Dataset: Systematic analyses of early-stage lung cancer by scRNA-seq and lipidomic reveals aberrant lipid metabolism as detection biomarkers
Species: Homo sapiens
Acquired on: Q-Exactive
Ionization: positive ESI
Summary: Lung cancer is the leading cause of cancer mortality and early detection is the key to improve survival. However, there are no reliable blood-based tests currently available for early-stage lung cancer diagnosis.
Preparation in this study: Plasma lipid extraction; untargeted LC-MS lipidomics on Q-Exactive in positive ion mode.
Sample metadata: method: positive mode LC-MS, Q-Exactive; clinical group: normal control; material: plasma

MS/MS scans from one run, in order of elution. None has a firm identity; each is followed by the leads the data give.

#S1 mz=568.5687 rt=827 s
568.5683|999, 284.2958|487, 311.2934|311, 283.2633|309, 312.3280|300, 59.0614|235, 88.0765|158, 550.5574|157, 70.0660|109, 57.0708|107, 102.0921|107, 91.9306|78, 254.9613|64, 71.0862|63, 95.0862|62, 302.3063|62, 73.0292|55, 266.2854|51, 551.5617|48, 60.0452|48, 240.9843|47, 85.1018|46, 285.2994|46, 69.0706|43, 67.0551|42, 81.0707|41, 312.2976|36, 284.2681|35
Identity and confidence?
A weak lead: Cer 36:0;O2, C36H73NO3, [M+H]+.
Fragment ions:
- 568.5683 C36H74NO3+ (precursor)
- 550.5574 C36H72NO2+ (loss of H2O)
- 312.3280 C20H42NO+
- 302.3063 C18H40NO2+
- 284.2958 C18H38NO+
- 283.2633 C18H35O2+
- 266.2854 C18H36N+
- 102.0921 C5H12NO+
- 95.0862 C7H11+
- 88.0765 C4H10NO+
- 85.1018 C6H13+
- 81.0707 C6H9+
- 73.0292 C3H5O2+
- 71.0862 C5H11+
- 70.0660 C4H8N+
- 69.0706 C5H9+
- 67.0551 C5H7+
- 60.0452 C2H6NO+
- 57.0708 C4H9+

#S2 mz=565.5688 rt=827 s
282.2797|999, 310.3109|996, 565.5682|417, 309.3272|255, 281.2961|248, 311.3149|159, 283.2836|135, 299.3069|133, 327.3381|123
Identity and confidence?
Likely N-[2-(hexadecanoylamino)ethyl]octadecanamide, CCCCCCCCCCCCCCCCCC(=O)NCCNC(=O)CCCCCCCCCCCCCCC or a close isomer (C36H72N2O2, [M+H]+). Class: Fatty Acyls.
Possible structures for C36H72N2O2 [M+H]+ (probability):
- N-[2-(hexadecanoylamino)ethyl]octadecanamide, CCCCCCCCCCCCCCCCCC(=O)NCCNC(=O)CCCCCCCCCCCCCCC (73%)
- other (27%)
Fragment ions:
- 565.5682 C36H73N2O2+ (precursor)
- 327.3381 C20H43N2O+
- 310.3109 C20H40NO+
- 309.3272 C20H41N2+
- 299.3069 C18H39N2O+
- 282.2797 C18H36NO+
- 281.2961 C18H37N2+

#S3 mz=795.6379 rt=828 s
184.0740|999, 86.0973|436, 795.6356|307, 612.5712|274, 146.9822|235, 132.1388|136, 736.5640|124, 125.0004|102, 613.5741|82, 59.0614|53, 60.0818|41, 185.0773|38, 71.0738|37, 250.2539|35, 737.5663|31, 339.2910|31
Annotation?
Best ion formula, uncertain: C44H89N2NaO6P+.
Fragment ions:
- 795.6356 C44H89N2NaO6P+ (precursor)
- 736.5640 C41H80NNaO6P+ (loss of C3H9N)
- 132.1388 C7H18NO+
- 86.0973 C5H12N+
- 60.0818 C3H10N+
- 59.0614 C2H7N2+

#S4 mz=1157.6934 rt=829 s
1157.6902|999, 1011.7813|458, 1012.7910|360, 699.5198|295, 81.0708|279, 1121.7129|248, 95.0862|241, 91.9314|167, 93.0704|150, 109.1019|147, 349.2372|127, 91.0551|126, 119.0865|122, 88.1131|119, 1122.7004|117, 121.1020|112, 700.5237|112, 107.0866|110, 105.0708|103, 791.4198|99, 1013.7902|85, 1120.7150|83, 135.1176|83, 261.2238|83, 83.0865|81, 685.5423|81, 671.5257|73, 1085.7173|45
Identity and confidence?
Low-mass fragments fit 135.1176 C10H15+, 121.1020 C9H13+, 119.0865 C9H11+, 109.1019 C8H13+, 107.0866 C8H11+, 105.0708 C8H9+, 95.0862 C7H11+, 93.0704 C7H9+, 91.0551 C7H7+, 88.1131 C5H14N+, 83.0865 C6H11+, 81.0708 C6H9+.

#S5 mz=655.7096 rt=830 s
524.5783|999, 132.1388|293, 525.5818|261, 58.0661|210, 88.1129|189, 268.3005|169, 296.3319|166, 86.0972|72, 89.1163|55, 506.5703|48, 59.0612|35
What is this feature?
Low-mass fragments fit 132.1388 C7H18NO+, 88.1129 C5H14N+, 86.0972 C5H12N+, 58.0661 C3H8N+.

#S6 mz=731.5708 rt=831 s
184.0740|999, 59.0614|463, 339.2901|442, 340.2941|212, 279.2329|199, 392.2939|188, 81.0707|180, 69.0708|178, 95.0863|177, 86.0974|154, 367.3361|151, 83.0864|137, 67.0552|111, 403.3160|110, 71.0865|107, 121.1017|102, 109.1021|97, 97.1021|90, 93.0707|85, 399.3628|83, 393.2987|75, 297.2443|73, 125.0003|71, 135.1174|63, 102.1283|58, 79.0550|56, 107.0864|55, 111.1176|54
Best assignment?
Probably SM 35:2;O3, C40H79N2O7P, as [M+H]+. This scan alone may not settle the call.
Fragment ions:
- 392.2939 C20H43NO4P+
- 339.2901 C21H39O3+
- 297.2443 C18H33O3+
- 279.2329 C18H31O2+
- 135.1174 C10H15+
- 125.0003 C2H6O4P+
- 121.1017 C9H13+
- 111.1176 C8H15+
- 109.1021 C8H13+
- 107.0864 C8H11+
- 102.1283 C6H16N+
- 97.1021 C7H13+
- 95.0863 C7H11+
- 93.0707 C7H9+
- 86.0974 C5H12N+
- 83.0864 C6H11+
- 81.0707 C6H9+
- 79.0550 C6H7+
- 71.0865 C5H11+
- 69.0708 C5H9+
- 67.0552 C5H7+
- 59.0614 C2H7N2+

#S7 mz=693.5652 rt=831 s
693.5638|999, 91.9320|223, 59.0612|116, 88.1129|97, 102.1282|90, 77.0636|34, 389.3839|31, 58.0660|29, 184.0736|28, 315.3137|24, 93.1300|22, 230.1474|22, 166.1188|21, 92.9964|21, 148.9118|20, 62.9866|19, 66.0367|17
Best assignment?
Ion formula C40H78NaO7+; adduct and structure open. Another ion of the same compound would help confirm this.

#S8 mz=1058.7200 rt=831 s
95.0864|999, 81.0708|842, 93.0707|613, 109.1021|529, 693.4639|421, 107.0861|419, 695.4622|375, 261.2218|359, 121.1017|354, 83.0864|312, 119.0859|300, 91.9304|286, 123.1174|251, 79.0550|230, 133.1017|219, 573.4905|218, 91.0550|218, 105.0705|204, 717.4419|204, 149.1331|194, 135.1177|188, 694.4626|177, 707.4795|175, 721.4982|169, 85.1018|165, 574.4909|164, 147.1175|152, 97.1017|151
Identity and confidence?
Low-mass fragments fit 149.1331 C11H17+, 147.1175 C11H15+, 135.1177 C10H15+, 133.1017 C10H13+, 123.1174 C9H15+, 121.1017 C9H13+, 119.0859 C9H11+, 109.1021 C8H13+, 107.0861 C8H11+, 105.0705 C8H9+, 97.1017 C7H13+, 95.0864 C7H11+, 93.0707 C7H9+, 91.0550 C7H7+, 85.1018 C6H13+, 83.0864 C6H11+, 81.0708 C6H9+, 79.0550 C6H7+.

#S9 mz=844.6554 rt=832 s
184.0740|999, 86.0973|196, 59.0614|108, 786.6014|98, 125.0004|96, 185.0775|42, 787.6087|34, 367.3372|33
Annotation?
Best ion formula, uncertain: C49H92NNaO6P+. Another ion of the same compound would help confirm this.
Fragment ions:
- 86.0973 C5H12N+

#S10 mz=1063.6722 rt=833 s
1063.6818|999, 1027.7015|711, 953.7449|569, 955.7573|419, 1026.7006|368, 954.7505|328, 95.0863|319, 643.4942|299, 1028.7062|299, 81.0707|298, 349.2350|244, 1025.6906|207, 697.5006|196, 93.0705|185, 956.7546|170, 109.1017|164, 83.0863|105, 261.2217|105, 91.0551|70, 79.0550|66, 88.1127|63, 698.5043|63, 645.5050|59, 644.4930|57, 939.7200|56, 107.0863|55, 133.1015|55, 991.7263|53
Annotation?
Losses from the precursor: HCl to 1027.7015. Low-mass fragments fit 109.1017 C8H13+, 107.0863 C8H11+, 95.0863 C7H11+, 93.0705 C7H9+, 91.0551 C7H7+, 88.1127 C5H14N+, 83.0863 C6H11+, 81.0707 C6H9+, 79.0550 C6H7+.

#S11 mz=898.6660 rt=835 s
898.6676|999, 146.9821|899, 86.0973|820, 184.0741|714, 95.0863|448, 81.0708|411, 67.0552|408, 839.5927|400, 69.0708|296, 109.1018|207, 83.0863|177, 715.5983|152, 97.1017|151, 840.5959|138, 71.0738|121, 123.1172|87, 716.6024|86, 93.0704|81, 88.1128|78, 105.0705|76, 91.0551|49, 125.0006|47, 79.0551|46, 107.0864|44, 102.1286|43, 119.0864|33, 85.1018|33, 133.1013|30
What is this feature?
Losses from the precursor: C3H9N to 839.5927. Low-mass fragments fit 109.1018 C8H13+, 105.0705 C8H9+, 97.1017 C7H13+, 95.0863 C7H11+, 93.0704 C7H9+, 91.0551 C7H7+, 88.1128 C5H14N+, 86.0973 C5H12N+, 83.0863 C6H11+, 81.0708 C6H9+, 79.0551 C6H7+, 69.0708 C5H9+, 67.0552 C5H7+.

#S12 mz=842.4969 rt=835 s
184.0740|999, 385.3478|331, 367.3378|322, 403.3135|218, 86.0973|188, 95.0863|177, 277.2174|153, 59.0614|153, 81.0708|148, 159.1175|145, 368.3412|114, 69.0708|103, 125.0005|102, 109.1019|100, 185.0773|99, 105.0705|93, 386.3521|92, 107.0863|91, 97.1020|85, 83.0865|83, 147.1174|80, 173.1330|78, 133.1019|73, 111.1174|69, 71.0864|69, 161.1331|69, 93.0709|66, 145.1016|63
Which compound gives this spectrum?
Low-mass fragments fit 159.1175 C12H15+, 133.1019 C10H13+, 111.1174 C8H15+, 109.1019 C8H13+, 107.0863 C8H11+, 105.0705 C8H9+, 97.1020 C7H13+, 95.0863 C7H11+, 93.0709 C7H9+, 86.0973 C5H12N+, 83.0865 C6H11+, 81.0708 C6H9+, 71.0864 C5H11+, 69.0708 C5H9+, 59.0614 C2H7N2+.

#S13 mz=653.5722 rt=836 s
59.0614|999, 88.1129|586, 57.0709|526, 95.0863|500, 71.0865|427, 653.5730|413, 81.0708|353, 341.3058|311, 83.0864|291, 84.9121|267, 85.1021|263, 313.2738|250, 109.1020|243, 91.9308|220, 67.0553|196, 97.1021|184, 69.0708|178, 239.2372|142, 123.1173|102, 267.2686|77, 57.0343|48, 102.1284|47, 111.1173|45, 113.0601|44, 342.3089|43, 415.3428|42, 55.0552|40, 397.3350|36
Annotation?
Best ion formula, uncertain: C40H77O6+.
Fragment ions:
- 653.5730 C40H77O6+ (precursor)
- 415.3428 C24H47O5+
- 341.3058 C21H41O3+
- 313.2738 C19H37O3+
- 267.2686 C18H35O+
- 239.2372 C16H31O+
- 123.1173 C9H15+
- 113.0601 C6H9O2+
- 111.1173 C8H15+
- 109.1020 C8H13+
- 97.1021 C7H13+
- 95.0863 C7H11+
- 85.1021 C6H13+
- 83.0864 C6H11+
- 81.0708 C6H9+
- 71.0865 C5H11+
- 69.0708 C5H9+
- 67.0553 C5H7+
- 57.0709 C4H9+
- 57.0343 C3H5O+

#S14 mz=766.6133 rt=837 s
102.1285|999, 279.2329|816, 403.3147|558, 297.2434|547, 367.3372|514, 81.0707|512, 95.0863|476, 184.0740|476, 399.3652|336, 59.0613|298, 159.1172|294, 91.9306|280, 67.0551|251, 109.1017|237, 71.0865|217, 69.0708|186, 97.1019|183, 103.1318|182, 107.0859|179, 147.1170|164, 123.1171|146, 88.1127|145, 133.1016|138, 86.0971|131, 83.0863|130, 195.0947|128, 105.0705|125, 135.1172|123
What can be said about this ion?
Low-mass fragments fit 109.1017 C8H13+, 107.0859 C8H11+, 105.0705 C8H9+, 102.1285 C6H16N+, 97.1019 C7H13+, 95.0863 C7H11+, 88.1127 C5H14N+, 86.0971 C5H12N+, 83.0863 C6H11+, 81.0707 C6H9+, 71.0865 C5H11+, 69.0708 C5H9+, 67.0551 C5H7+, 59.0613 C2H7N2+.

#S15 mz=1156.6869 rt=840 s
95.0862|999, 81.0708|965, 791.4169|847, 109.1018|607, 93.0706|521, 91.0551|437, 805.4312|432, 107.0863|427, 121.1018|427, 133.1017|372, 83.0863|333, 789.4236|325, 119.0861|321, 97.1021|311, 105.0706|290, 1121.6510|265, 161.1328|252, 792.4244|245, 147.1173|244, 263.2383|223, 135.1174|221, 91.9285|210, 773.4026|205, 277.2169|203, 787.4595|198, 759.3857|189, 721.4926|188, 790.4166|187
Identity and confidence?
Losses from the precursor: H2O + NH3 to 1121.6510. Low-mass fragments fit 135.1174 C10H15+, 133.1017 C10H13+, 121.1018 C9H13+, 119.0861 C9H11+, 109.1018 C8H13+, 107.0863 C8H11+, 105.0706 C8H9+, 97.1021 C7H13+, 95.0862 C7H11+, 93.0706 C7H9+, 91.0551 C7H7+, 83.0863 C6H11+, 81.0708 C6H9+.

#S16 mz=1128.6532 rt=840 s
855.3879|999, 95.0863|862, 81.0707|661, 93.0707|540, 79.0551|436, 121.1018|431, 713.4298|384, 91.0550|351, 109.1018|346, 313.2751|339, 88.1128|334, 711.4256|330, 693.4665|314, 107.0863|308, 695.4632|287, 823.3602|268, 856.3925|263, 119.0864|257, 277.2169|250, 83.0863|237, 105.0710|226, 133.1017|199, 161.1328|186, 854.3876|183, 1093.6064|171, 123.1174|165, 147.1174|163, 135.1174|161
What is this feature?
Low-mass fragments fit 147.1174 C11H15+, 135.1174 C10H15+, 133.1017 C10H13+, 123.1174 C9H15+, 121.1018 C9H13+, 119.0864 C9H11+, 109.1018 C8H13+, 107.0863 C8H11+, 105.0710 C8H9+, 95.0863 C7H11+, 93.0707 C7H9+, 91.0550 C7H7+, 88.1128 C5H14N+, 83.0863 C6H11+, 81.0707 C6H9+, 79.0551 C6H7+.

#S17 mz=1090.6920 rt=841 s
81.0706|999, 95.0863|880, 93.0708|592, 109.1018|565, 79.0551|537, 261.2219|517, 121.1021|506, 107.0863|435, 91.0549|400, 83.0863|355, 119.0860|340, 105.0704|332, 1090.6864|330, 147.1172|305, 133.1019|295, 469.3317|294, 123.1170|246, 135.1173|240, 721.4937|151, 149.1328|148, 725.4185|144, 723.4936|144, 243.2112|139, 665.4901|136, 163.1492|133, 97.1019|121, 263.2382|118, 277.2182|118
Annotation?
Low-mass fragments fit 163.1492 C12H19+, 135.1173 C10H15+, 133.1019 C10H13+, 121.1021 C9H13+, 119.0860 C9H11+, 109.1018 C8H13+, 107.0863 C8H11+, 105.0704 C8H9+, 97.1019 C7H13+, 95.0863 C7H11+, 93.0708 C7H9+, 91.0549 C7H7+, 83.0863 C6H11+, 81.0706 C6H9+, 79.0551 C6H7+.

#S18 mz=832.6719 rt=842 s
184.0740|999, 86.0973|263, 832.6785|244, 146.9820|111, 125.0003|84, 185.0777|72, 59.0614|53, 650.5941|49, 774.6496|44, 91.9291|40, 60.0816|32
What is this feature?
Low-mass fragments fit 86.0973 C5H12N+, 59.0614 C2H7N2+.

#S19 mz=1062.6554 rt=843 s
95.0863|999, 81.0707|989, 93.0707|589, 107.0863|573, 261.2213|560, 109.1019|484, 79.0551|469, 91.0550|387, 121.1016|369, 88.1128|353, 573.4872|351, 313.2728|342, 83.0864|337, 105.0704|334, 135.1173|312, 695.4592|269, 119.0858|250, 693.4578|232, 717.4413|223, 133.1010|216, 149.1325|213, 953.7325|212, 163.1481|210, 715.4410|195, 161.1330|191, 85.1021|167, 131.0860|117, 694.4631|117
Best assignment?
Low-mass fragments fit 135.1173 C10H15+, 131.0860 C10H11+, 121.1016 C9H13+, 109.1019 C8H13+, 107.0863 C8H11+, 105.0704 C8H9+, 95.0863 C7H11+, 93.0707 C7H9+, 91.0550 C7H7+, 88.1128 C5H14N+, 85.1021 C6H13+, 83.0864 C6H11+, 81.0707 C6H9+, 79.0551 C6H7+.
